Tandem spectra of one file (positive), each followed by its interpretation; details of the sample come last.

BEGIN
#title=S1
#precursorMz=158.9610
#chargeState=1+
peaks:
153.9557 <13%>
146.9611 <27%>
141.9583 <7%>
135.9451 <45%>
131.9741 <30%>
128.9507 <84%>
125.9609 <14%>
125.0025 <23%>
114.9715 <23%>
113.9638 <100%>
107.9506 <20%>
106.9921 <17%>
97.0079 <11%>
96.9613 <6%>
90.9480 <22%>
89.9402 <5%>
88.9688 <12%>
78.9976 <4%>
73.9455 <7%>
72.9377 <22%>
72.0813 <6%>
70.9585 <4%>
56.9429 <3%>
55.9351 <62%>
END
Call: Reads as inorganic or metal-containing ion. Elutes at 0.1 min.

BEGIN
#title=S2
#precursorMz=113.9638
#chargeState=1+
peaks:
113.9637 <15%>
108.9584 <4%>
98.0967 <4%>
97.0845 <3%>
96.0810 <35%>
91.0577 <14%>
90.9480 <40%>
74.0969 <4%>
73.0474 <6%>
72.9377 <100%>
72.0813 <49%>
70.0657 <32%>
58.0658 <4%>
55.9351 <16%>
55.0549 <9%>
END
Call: Reads as iron adduct ion (FeC2H4NO+). This scan alone may not settle the call. Elutes at 0.1 min.

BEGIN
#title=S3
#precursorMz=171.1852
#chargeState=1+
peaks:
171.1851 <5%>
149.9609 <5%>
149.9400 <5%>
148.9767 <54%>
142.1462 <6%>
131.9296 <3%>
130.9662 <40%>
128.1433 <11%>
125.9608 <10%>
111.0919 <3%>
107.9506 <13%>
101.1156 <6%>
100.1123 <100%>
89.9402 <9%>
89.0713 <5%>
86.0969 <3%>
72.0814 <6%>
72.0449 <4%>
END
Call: The ion is C10H23N2+. This scan alone may not settle the call. Some main peaks are unassigned, so the spectrum may be mixed. Elutes at 0.1 min.

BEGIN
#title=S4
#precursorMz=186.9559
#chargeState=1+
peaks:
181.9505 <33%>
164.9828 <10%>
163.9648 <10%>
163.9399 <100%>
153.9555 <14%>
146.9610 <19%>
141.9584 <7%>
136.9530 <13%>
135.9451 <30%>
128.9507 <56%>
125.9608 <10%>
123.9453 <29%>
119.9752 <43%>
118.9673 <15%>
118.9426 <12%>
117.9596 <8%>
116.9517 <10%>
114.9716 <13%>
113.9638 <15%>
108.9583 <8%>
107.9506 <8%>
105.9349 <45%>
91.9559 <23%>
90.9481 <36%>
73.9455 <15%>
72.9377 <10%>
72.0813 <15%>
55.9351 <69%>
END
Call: Reads as inorganic or metal-containing ion. Elutes at 0.1 min.

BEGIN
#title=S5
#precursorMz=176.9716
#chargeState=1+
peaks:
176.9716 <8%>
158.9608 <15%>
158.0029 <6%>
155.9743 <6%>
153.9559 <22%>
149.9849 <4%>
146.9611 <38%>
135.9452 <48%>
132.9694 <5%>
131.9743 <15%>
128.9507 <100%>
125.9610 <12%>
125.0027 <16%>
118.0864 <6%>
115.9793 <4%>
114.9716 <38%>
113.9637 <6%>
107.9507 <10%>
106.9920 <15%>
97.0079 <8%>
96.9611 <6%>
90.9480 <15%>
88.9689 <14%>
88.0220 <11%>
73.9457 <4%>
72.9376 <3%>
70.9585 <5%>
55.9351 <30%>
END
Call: Reads as inorganic or metal-containing ion. Elutes at 0.1 min.

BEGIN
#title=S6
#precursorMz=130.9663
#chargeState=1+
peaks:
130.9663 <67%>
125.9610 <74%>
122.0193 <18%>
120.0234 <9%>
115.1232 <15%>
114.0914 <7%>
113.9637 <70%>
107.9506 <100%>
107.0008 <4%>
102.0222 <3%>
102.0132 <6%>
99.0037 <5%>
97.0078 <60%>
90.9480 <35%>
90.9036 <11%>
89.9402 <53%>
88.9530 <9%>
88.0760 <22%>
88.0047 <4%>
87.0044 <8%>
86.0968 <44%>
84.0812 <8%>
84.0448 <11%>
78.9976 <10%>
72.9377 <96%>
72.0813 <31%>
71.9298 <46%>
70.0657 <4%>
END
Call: Reads as iron adduct ion (FeC2H5NO2+). Elutes at 0.1 min.

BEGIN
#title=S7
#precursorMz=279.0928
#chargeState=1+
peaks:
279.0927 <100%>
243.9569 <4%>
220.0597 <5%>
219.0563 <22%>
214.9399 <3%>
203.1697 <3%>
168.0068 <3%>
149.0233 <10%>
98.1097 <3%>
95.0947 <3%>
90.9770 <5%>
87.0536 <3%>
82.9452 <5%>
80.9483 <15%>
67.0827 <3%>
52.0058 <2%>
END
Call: The ion is C18H16OP+. This scan alone may not settle the call. Elutes at 0.1 min.

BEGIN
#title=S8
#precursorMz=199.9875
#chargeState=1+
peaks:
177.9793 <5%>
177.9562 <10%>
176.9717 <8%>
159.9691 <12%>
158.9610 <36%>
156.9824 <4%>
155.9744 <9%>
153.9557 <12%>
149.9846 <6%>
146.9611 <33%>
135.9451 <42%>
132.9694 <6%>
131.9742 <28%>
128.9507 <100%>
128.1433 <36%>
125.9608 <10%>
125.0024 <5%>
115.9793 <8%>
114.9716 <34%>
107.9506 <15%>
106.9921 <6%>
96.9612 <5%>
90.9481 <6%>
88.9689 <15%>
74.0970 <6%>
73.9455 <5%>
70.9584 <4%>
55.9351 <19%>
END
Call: Reads as inorganic or metal-containing ion. Elutes at 0.1 min.

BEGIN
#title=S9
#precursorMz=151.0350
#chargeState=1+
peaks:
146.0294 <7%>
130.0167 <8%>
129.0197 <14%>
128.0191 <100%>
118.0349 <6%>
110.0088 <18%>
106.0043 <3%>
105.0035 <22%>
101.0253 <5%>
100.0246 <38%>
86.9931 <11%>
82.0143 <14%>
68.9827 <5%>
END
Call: Reads as magnesium adduct ion (MgC5H7N2O2+). Elutes at 0.1 min.

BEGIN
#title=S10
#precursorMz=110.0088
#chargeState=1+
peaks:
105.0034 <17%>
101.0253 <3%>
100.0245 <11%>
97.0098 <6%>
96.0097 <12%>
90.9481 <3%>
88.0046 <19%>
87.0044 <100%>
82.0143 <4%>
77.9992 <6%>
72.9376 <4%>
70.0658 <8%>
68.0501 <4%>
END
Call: Reads as magnesium adduct ion (MgC3H4NO2+). Elutes at 0.1 min.

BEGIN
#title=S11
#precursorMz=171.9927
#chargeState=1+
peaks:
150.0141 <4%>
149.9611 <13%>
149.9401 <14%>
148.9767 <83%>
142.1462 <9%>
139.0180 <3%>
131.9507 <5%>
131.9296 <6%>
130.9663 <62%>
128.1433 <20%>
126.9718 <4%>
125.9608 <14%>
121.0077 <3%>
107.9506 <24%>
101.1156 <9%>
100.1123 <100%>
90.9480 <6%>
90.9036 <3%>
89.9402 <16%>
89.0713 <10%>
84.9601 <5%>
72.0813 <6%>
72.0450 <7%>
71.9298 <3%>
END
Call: Reads as inorganic or metal-containing ion. Elutes at 0.2 min.

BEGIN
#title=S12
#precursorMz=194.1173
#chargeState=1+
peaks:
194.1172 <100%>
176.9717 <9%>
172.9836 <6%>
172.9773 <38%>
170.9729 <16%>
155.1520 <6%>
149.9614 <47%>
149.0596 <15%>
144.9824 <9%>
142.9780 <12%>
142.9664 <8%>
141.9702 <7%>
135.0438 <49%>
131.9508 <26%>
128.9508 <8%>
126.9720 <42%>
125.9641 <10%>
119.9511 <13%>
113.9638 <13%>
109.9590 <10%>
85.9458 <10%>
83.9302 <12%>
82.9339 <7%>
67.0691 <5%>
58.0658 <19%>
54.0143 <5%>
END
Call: Best ion formula, uncertain: C11H16NO2+. This scan alone may not settle the call. Some main peaks are unassigned, so the spectrum may be mixed. Elutes at 0.2 min.

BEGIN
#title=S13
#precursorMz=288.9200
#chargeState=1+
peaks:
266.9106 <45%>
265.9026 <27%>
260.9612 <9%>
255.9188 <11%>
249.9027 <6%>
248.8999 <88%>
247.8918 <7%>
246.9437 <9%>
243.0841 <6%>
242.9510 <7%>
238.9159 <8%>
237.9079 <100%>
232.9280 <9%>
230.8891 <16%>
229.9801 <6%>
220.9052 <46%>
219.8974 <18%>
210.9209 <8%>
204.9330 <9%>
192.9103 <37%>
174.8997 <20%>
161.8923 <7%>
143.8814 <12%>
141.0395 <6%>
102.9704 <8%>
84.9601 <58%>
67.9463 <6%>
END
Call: Reads as inorganic or metal-containing ion. Elutes at 0.2 min.

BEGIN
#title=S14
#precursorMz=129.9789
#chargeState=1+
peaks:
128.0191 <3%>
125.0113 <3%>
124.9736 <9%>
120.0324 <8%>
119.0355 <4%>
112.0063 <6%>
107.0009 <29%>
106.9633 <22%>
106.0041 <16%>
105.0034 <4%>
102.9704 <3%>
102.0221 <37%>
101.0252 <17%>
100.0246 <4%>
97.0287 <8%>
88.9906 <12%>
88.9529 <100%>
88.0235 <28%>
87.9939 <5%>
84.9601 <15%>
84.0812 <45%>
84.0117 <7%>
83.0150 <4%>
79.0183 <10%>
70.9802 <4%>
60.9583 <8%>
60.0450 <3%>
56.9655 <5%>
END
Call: Reads as nickel adduct ion (NiC3H6NO+). Elutes at 0.2 min.

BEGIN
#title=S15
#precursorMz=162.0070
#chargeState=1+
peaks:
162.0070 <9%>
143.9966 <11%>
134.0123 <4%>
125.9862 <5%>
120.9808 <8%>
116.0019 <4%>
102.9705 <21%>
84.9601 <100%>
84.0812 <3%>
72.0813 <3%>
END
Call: Reads as inorganic or metal-containing ion. Elutes at 0.2 min.

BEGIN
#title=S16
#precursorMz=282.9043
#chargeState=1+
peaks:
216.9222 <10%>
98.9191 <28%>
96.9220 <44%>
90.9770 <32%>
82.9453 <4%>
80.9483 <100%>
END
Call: Reads as inorganic or metal-containing ion. Elutes at 0.2 min.

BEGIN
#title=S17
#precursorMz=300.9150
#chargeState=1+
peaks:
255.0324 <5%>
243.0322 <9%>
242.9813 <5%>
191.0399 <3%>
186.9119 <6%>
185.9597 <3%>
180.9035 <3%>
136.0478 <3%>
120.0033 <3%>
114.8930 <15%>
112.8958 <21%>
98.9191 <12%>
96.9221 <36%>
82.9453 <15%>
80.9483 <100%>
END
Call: Reads as inorganic or metal-containing ion. This scan alone may not settle the call. Elutes at 0.2 min.

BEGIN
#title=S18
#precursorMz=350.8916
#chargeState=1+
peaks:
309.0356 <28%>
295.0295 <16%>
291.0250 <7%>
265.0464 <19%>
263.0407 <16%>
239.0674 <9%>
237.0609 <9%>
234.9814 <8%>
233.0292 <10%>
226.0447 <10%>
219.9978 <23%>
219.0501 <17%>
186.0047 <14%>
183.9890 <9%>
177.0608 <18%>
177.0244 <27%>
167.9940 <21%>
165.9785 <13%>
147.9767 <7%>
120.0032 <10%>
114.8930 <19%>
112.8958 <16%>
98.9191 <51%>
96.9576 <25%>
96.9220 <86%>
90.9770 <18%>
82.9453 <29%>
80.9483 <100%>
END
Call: Reads as inorganic or metal-containing ion. This scan alone may not settle the call. Elutes at 0.2 min.

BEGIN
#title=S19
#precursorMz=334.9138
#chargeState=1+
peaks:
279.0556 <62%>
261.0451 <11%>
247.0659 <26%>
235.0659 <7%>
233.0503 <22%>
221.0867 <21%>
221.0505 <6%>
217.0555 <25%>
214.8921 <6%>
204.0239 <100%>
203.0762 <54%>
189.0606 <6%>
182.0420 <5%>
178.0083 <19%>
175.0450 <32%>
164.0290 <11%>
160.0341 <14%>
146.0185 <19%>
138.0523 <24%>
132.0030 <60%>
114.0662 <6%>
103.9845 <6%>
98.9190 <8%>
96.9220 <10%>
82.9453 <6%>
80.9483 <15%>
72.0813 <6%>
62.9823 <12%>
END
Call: Reads as inorganic or metal-containing ion. This scan alone may not settle the call. Elutes at 0.2 min.

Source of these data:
Source: Homo sapiens
Mass spectrometer: Q Exactive
Sample: material: blood plasma
Title: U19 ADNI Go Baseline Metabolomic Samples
Keywords: plasma
